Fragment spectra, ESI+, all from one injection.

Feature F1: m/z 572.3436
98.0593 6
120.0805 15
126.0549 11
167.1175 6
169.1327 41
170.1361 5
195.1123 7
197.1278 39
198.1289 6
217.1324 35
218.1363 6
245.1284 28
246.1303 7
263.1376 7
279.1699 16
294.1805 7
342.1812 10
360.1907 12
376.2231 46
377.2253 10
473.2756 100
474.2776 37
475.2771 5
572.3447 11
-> Peaks explained: 473.2756 C25H37N4O5+, 376.2231 C20H30N3O4+, 197.1278 C10H17N2O2+, 169.1327 C9H17N2O+. Tentatively CC(C)CC(NC(=O)C(Cc1ccccc1)NC(=O)C1CCCN1C(=O)C1CCCN1C(=O)C(N)C(C)C)C(=O)O or a related isomer (C30H45N5O6, [M+H]+). Eluted at 4.8 min.
Candidates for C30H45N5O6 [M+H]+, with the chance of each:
0.59 CC(C)CC(NC(=O)C(Cc1ccccc1)NC(=O)C1CCCN1C(=O)C1CCCN1C(=O)C(N)C(C)C)C(=O)O
0.41 other

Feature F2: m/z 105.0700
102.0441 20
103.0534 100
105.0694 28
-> Ion formula probably C8H9+. May be an in-source fragment. Eluted at 4.8 min.

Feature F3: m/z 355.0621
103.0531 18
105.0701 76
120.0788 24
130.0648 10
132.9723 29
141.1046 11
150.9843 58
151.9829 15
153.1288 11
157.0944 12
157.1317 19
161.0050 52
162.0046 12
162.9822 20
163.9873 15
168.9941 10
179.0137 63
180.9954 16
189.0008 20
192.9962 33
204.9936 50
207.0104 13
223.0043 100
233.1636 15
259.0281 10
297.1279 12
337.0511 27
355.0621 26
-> Mass differences fit H2O to 337.0511, C8H13NO5 to 151.9829. Low-mass fragments fit 130.0648 C9H8N+, 105.0701 C8H9+. No confident formula. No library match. Eluted at 4.9 min.

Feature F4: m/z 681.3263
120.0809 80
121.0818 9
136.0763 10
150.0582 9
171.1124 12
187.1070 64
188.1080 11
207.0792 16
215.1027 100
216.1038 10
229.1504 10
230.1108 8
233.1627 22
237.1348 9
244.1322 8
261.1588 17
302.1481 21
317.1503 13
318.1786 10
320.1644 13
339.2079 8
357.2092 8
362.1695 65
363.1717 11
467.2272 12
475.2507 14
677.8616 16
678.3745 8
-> Low-mass fragments fit 136.0763 C8H10NO+, 120.0809 C8H10N+. Commonly read as 120.0809 (phenylalanine immonium), though other structures fit. No confident formula. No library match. Eluted at 4.9 min.

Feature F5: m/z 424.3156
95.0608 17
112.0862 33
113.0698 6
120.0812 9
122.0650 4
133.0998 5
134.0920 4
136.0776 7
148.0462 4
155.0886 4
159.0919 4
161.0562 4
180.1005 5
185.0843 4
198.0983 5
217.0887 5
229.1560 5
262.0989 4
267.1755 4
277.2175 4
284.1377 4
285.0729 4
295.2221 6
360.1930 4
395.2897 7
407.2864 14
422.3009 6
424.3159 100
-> Low-mass fragments fit 120.0812 C8H10N+, 112.0862 C5H10N3+, 95.0608 C5H7N2+. Commonly read as 120.0812 (phenylalanine immonium), though other structures fit. No confident formula. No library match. Eluted at 4.9 min.

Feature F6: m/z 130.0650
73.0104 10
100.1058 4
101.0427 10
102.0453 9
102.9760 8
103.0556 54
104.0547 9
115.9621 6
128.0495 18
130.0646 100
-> Ion formula probably C9H8N+. May be an in-source fragment. Eluted at 5.1 min.

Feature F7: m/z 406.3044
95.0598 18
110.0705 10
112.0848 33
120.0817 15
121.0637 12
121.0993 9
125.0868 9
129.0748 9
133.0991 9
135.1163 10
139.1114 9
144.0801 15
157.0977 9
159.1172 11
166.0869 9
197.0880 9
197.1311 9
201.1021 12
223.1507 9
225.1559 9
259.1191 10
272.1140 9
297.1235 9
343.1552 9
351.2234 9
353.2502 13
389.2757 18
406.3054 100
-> Mass differences fit NH3 to 389.2757. Low-mass fragments fit 159.1172 C12H15+, 144.0801 C10H10N+, 135.1163 C10H15+, 120.0817 C8H10N+, 110.0705 C5H8N3+, 95.0598 C5H7N2+. Commonly read as 120.0817 (phenylalanine immonium), 110.0705 (histidine immonium), though other structures fit. Tentative formulas, best first: C21H41N3NaO3+, score 0.17. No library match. Eluted at 5.1 min.

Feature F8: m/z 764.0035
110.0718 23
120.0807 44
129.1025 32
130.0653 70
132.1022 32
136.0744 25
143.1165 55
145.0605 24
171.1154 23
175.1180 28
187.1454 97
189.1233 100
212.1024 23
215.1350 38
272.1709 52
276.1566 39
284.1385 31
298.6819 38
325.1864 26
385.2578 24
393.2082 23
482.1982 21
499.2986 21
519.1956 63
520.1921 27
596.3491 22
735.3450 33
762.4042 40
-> Low-mass fragments fit 132.1022 C6H14NO2+, 130.0653 C9H8N+, 129.1025 C6H13N2O+, 120.0807 C8H10N+. Commonly read as 130.0653 (indole methylene), 120.0807 (phenylalanine immonium), though other structures fit. No confident formula. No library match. Eluted at 5.1 min.

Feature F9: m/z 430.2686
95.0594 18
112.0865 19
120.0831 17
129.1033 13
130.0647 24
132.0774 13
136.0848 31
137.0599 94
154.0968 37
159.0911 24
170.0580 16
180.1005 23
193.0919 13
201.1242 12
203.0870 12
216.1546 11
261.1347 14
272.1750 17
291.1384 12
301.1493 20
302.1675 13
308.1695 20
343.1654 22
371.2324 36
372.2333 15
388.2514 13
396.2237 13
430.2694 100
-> Low-mass fragments fit 159.0911 C10H11N2+, 130.0647 C9H8N+. Commonly read as 159.0911 (tryptophan immonium), 130.0647 (indole methylene), though other structures fit. Tentative formulas, best first: C24H36N3O4+, score 0.08. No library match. Eluted at 5.1 min.

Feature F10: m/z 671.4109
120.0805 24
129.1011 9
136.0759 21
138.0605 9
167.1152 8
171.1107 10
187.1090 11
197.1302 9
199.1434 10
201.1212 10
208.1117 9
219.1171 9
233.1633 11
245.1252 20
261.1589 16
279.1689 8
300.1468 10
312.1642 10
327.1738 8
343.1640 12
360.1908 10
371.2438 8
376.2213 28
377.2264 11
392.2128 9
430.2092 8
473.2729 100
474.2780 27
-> Ion C35H55N6O7+, likely [M+H]+ of C35H54N6O7; structure open. A better scan would help confirm this. Eluted at 5.2 min.
Candidates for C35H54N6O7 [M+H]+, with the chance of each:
0.41 CC(C)CC(NC(=O)C(Cc1ccccc1)NC(=O)C1CCCN1C(=O)C1CCCN1C(=O)C(NC(=O)C(N)C(C)C)C(C)C)C(=O)O
0.04 CCC(C)C(NC(=O)C(Cc1ccccc1)NC(=O)C1CCCN1C(=O)C1CCCN1C(=O)C(NC(=O)C(N)C(C)C)C(C)C)C(=O)O (in silico)
0.55 other

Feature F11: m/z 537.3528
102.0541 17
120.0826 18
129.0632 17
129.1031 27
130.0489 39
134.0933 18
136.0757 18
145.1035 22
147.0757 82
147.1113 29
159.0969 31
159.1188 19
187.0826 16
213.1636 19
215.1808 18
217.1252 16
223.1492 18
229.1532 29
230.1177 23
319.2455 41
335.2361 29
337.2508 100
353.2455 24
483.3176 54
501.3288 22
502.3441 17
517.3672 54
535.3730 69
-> Mass differences fit 2 H2O to 501.3288. Main product ions: 319.2455 C17H35O5+, 229.1532 C11H21N2O3+, 147.0757 C5H11N2O3+, 130.0489 C5H8NO3+. Composition C29H49N2O7+; not identified further. Likely class: Steroids and steroid derivatives. Eluted at 5.2 min.

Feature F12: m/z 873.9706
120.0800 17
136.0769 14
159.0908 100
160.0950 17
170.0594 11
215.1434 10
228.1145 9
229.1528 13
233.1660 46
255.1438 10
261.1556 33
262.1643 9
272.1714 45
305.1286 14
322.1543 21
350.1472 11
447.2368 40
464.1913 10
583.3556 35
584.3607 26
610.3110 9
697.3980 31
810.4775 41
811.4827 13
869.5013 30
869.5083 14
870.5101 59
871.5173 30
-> Low-mass fragments fit 159.0908 C10H11N2+, 120.0800 C8H10N+. Commonly read as 159.0908 (tryptophan immonium), 120.0800 (phenylalanine immonium), though other structures fit. No confident formula. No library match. Eluted at 5.3 min.

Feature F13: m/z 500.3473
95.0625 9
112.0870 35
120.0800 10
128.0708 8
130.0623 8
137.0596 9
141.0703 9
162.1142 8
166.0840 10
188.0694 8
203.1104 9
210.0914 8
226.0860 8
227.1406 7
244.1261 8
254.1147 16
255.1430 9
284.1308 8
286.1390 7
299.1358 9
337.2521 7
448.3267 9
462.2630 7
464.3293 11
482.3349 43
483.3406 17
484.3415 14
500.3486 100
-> Mass differences fit H2O to 482.3349. Main product ions: 482.3349 C29H44N3O3+, 464.3293 C29H42N3O2+, 254.1147 C11H16N3O4+, 112.0870 C5H10N3+. Ion formula probably C29H46N3O4+. Eluted at 5.3 min.

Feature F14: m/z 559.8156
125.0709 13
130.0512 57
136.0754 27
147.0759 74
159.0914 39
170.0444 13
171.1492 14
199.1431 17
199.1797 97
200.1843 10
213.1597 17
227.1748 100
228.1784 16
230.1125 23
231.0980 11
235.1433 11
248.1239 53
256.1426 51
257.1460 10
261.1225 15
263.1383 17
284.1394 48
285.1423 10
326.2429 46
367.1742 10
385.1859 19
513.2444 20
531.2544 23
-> Low-mass fragments fit 159.0914 C10H11N2+, 147.0759 C5H11N2O3+. Commonly read as 159.0914 (tryptophan immonium), though other structures fit. No confident formula. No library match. Eluted at 5.4 min.

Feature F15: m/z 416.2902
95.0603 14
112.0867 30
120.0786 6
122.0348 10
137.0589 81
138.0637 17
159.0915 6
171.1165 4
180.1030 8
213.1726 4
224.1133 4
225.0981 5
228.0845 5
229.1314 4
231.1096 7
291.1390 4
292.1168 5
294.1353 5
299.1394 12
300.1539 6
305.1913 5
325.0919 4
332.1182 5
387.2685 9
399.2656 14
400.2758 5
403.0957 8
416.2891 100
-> Fragments: 399.2656 C24H35N2O3+, 137.0589 C8H9O2+, 112.0867 C5H10N3+, 95.0603 C5H7N2+. Ion formula probably C24H38N3O3+. Eluted at 5.4 min.

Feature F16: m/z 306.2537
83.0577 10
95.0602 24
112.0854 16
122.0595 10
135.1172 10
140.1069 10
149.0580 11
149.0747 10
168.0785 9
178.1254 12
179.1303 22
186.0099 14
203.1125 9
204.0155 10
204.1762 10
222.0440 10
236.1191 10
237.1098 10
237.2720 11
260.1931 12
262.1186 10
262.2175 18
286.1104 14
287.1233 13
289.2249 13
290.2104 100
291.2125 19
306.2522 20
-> Low-mass fragments fit 135.1172 C10H15+, 95.0602 C5H7N2+. No confident formula. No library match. Eluted at 5.5 min.

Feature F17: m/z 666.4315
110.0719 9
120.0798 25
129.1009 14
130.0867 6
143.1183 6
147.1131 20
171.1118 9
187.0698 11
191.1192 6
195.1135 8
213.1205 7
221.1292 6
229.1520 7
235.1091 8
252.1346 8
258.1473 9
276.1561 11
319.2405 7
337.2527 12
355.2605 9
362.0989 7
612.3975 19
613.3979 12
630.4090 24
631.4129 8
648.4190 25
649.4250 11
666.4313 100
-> Mass differences fit H2O to 648.4190, 2 H2O to 630.4090, 3 H2O to 612.3975. Low-mass fragments fit 143.1183 C7H15N2O+, 130.0867 C6H12NO2+. No confident formula. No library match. Eluted at 5.5 min.

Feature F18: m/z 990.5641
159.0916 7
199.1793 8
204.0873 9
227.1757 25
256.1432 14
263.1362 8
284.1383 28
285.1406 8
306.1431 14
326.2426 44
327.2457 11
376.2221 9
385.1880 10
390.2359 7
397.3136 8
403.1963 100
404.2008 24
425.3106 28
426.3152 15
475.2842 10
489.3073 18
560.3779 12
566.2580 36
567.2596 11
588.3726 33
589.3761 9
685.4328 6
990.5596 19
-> Assigned ions: 284.1383 C16H18N3O2+, 256.1432 C15H18N3O+, 227.1757 C12H23N2O2+. Ion formula probably C51H76N9O11+. Eluted at 5.6 min.

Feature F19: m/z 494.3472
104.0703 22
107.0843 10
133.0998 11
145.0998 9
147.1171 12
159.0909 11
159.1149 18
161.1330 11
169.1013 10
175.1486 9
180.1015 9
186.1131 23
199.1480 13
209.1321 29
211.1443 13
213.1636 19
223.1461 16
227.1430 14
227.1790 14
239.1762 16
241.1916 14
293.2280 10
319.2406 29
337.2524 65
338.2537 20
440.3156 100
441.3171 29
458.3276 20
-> Mass differences fit 2 H2O to 458.3276, 3 H2O to 440.3156. Peaks explained: 458.3276 C28H44NO4+, 440.3156 C28H42NO3+, 213.1636 C16H21+, 209.1321 C16H17+, 186.1131 C9H16NO3+, 104.0703 C4H10NO2+. Tentatively CCOC(=O)CNC(=O)CCC(C)C1CCC2C3C(O)CC4CC(O)CCC4(C)C3CC(O)C12C or a related isomer (C28H47NO6, [M+H]+). Likely class: Steroids and steroid derivatives. Eluted at 5.6 min.
Candidates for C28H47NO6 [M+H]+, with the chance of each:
0.16 CCOC(=O)CNC(=O)CCC(C)C1CCC2C3C(O)CC4CC(O)CCC4(C)C3CC(O)C12C
0.84 other

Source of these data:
Listed for the study as a whole: Homo sapiens, Rattus norvegicus
Instrument: maXis
Preparation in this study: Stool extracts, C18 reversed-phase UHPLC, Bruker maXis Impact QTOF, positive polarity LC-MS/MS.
This injection: method: C18 RP-UHPLC, positive mode, Bruker maXis Impact; material: stool
Dataset: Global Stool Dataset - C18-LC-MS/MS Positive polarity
